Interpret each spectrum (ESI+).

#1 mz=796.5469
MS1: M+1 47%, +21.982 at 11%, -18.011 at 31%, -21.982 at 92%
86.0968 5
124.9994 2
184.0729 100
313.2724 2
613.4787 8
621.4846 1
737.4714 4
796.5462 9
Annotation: Best ion formula, uncertain: C42H80NNaO9P+. This ion alone may not settle the call. Estimated probability 0.66. Retention time: 6.5 min. Collision energy 25.
Peaks: 86.0968 C5H12N+; 737.4714 C39H71NaO9P+; 796.5462 C42H80NNaO9P+ (precursor)

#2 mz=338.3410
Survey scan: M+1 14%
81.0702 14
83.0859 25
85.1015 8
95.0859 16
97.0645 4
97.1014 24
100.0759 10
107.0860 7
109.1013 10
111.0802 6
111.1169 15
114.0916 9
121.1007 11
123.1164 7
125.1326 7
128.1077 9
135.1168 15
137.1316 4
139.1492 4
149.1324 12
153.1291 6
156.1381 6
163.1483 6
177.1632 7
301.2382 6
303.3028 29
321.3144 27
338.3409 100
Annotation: Composition C22H44NO+; not identified further. Estimated probability 1.00. Retention time: 6.6 min. Collision energy 25.
Peaks: 81.0702 C6H9+; 83.0859 C6H11+; 85.1015 C6H13+; 95.0859 C7H11+; 97.0645 C6H9O+; 97.1014 C7H13+; 100.0759 C5H10NO+; 107.0860 C8H11+; 109.1013 C8H13+; 111.0802 C7H11O+; 111.1169 C8H15+; 114.0916 C6H12NO+; 121.1007 C9H13+; 123.1164 C9H15+; 125.1326 C9H17+; 128.1077 C7H14NO+; 135.1168 C10H15+; 139.1492 C10H19+; 149.1324 C11H17+; 156.1381 C9H18NO+; 163.1483 C12H19+; 177.1632 C13H21+; 321.3144 C22H41O+; 338.3409 C22H44NO+ (precursor)

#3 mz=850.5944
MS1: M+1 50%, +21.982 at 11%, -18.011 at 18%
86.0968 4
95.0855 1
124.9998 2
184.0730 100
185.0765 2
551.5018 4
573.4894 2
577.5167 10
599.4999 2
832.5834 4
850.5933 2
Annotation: Ion C48H85NO9P+, likely [M+H]+ of C48H84NO9P; structure open. Estimated probability 0.88. Retention time: 6.6 min. Collision energy 25.
Peaks: 184.0730 C5H15NO4P+; 832.5834 C48H83NO8P+; 850.5933 C48H85NO9P+ (precursor)

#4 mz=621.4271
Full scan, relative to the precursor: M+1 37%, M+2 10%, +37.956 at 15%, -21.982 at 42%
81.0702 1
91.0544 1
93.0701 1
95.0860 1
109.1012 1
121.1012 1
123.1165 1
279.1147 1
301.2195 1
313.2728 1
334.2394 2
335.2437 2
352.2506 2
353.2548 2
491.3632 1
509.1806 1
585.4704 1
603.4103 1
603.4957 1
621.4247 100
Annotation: Ion C33H62N2NaO5S+, likely [M+Na]+ of C33H62N2O5S; structure open. This ion alone may not settle the call. Estimated probability 0.83. Retention time: 6.5 min. Collision energy 25.
Peaks: 81.0702 C6H9+; 91.0544 C7H7+; 93.0701 C7H9+; 95.0860 C7H11+; 109.1012 C8H13+; 121.1012 C9H13+; 123.1165 C9H15+; 301.2195 C17H33O2S+; 313.2728 C19H37O3+; 334.2394 C20H32NO3+; 621.4247 C33H62N2NaO5S+ (precursor)

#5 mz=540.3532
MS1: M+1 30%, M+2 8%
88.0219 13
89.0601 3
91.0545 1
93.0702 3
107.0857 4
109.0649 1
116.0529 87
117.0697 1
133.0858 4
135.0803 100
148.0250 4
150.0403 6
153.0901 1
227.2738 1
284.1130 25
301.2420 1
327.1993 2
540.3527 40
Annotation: Ranked ion formulas (unconfirmed): C30H54NO3S2+ (score 0.13, explains 98%). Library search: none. Retention time: 6.3 min. Collision energy 25.

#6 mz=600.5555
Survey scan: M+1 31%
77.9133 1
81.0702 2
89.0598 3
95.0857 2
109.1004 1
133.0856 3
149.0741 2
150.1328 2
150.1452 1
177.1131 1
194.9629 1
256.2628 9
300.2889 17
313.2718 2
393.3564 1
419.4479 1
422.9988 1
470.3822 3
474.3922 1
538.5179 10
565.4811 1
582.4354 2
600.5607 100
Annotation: Low-mass fragments fit 95.0857 C7H11+, 89.0598 C4H9O2+, 81.0702 C6H9+. Commonly read as 89.0598 (polyethylene glycol unit), though other structures fit. No formula scored well. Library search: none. Retention time: 6.6 min. Collision energy 25.

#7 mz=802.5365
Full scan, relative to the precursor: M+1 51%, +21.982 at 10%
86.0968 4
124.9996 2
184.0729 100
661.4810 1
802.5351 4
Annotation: Ion C46H77NO8P+, likely [M+H]+ of C46H76NO8P; structure open. Estimated probability 0.85. Retention time: 6.5 min. Collision energy 25.
Peaks: 86.0968 C5H12N+; 184.0729 C5H15NO4P+; 802.5351 C46H77NO8P+ (precursor)

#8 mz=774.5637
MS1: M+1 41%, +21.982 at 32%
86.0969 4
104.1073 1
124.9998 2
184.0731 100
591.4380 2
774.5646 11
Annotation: Ion C42H81NO9P+, likely [M+H]+ of C42H80NO9P; structure open. Class: Glycerophospholipids. Estimated probability 0.85. Retention time: 6.6 min. Collision energy 25.
Peaks: 184.0731 C5H15NO4P+; 774.5646 C42H81NO9P+ (precursor)

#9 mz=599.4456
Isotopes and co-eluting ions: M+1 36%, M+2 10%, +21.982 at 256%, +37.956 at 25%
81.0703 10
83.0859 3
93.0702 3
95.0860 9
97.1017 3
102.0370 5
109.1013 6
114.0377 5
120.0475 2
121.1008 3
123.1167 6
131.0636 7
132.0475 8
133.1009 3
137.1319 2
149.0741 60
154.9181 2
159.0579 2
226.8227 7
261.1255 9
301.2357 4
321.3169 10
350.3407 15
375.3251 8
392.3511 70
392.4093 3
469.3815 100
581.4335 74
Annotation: Ion C33H63N2O5S+, likely [M+H]+ of C33H62N2O5S; structure open. Estimated probability 0.88. Retention time: 6.5 min. Collision energy 25.
Candidates for C33H62N2O5S [M+H]+, with the chance of each: CCCCCCCCC=CCCCCCCCCCCCC(=O)SCCNC(=O)CCNC(=O)C(O)C(C)(C)CO (in silico) 19%; other 81%
Peaks: 81.0703 C6H9+; 95.0860 C7H11+; 102.0370 C4H8NS+; 109.1013 C8H13+; 114.0377 C5H8NS+; 123.1167 C9H15+; 131.0636 C5H11N2S+; 132.0475 C5H10NOS+; 149.0741 C5H13N2OS+; 321.3169 C22H41O+; 375.3251 C25H43O2+; 581.4335 C33H61N2O4S+

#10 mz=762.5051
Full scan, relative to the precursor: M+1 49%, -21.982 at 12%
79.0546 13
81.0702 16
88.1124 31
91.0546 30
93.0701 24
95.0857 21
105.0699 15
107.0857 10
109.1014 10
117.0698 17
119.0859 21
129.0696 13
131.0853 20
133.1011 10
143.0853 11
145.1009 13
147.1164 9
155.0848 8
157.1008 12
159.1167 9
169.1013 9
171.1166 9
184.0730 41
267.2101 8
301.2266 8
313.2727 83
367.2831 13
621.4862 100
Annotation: Composition C43H73NO8P+; not identified further. Estimated probability 0.96. Retention time: 6.5 min. Collision energy 25.
Peaks: 79.0546 C6H7+; 81.0702 C6H9+; 88.1124 C5H14N+; 91.0546 C7H7+; 93.0701 C7H9+; 95.0857 C7H11+; 105.0699 C8H9+; 107.0857 C8H11+; 109.1014 C8H13+; 117.0698 C9H9+; 119.0859 C9H11+; 129.0696 C10H9+; 131.0853 C10H11+; 133.1011 C10H13+; 143.0853 C11H11+; 145.1009 C11H13+; 147.1164 C11H15+; 157.1008 C12H13+; 159.1167 C12H15+; 169.1013 C13H13+; 171.1166 C13H15+; 184.0730 C5H15NO4P+

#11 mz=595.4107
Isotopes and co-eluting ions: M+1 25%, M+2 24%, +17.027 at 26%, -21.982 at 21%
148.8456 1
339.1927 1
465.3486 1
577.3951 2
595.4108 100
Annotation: Composition C31H60N2NaO5S+; not identified further. This ion alone may not settle the call. Retention time: 6.4 min. Collision energy 25.

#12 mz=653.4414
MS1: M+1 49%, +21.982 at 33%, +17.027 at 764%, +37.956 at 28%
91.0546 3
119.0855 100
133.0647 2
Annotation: Best ion formula, uncertain: C40H61O7+. This ion alone may not settle the call. Estimated probability 0.70. Retention time: 6.7 min. Collision energy 25.
Peaks: 119.0855 C9H11+

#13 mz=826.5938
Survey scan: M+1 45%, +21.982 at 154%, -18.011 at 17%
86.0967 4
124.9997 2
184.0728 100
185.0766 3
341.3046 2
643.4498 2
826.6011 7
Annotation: Likely the lipid PC 38:4;O (C46H84NO9P, [M+H]+). Estimated probability 0.79. Retention time: 6.5 min. Collision energy 25.
Peaks: 86.0967 C5H12N+; 184.0728 C5H15NO4P+; 826.6011 C46H85NO9P+ (precursor)

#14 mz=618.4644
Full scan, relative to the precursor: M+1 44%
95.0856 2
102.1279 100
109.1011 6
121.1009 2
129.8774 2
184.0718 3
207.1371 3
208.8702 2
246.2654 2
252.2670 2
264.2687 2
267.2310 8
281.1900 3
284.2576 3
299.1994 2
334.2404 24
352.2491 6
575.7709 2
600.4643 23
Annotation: Low-mass fragments fit 109.1011 C8H13+, 102.1279 C6H16N+. No formula scored well. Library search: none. Retention time: 6.4 min. Collision energy 25.

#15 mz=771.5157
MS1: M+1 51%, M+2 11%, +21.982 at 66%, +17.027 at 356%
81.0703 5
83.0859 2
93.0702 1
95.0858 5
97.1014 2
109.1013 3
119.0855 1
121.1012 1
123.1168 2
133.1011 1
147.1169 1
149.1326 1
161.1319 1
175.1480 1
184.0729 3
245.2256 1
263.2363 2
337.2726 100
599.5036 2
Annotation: Composition C42H76O10P+; not identified further. Retention time: 6.4 min. Collision energy 25.

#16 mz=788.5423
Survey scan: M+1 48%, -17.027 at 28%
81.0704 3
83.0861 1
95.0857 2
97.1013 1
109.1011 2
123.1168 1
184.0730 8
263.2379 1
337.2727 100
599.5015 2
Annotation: Composition C42H79NO10P+; not identified further. Retention time: 6.4 min. Collision energy 25.

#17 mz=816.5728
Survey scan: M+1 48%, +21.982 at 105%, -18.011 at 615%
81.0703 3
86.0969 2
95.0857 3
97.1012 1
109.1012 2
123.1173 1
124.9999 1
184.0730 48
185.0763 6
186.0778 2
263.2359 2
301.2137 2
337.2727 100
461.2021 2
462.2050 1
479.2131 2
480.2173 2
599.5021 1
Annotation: Composition C44H83NO10P+; not identified further. Retention time: 6.4 min. Collision energy 25.

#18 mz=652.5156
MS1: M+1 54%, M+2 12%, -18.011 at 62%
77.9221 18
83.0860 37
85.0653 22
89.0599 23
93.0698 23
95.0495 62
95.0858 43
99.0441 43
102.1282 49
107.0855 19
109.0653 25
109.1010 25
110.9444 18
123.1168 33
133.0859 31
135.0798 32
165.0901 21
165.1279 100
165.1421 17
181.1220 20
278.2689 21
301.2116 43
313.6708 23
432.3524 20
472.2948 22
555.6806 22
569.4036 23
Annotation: Low-mass fragments fit 165.1279 C11H17O+, 123.1168 C9H15+, 109.1010 C8H13+, 109.0653 C7H9O+, 107.0855 C8H11+, 102.1282 C6H16N+, 99.0441 C5H7O2+, 95.0858 C7H11+, 95.0495 C6H7O+, 93.0698 C7H9+, 89.0599 C4H9O2+, 85.0653 C5H9O+, 83.0860 C6H11+. Commonly read as 89.0599 (polyethylene glycol unit), though other structures fit. No formula scored well. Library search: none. Retention time: 6.7 min. Collision energy 25.

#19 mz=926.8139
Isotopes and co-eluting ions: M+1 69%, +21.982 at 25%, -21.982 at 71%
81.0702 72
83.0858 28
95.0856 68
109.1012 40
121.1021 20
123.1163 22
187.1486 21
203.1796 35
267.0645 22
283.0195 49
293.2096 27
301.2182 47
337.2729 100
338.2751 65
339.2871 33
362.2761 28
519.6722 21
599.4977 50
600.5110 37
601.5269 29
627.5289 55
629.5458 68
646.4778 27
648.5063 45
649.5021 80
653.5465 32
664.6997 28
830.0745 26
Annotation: Composition C59H108NO6+; not identified further. This scan alone may not settle the call. Retention time: 6.5 min. Collision energy 25.

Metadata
Species: Mus musculus
Mass spectrometer: Thermo Q Exactive Plus Orbitrap
Sample metadata: method: positive mode, reversed phase C18; genotype: wild type; time: 3 h NAC; material: liver; treatment: 24 h fasting then N-acetylcysteine; chromatography: Reversed phase; ACQUITY UPLC CSH C18 (100 x 2.1mm,1.7um)
Title: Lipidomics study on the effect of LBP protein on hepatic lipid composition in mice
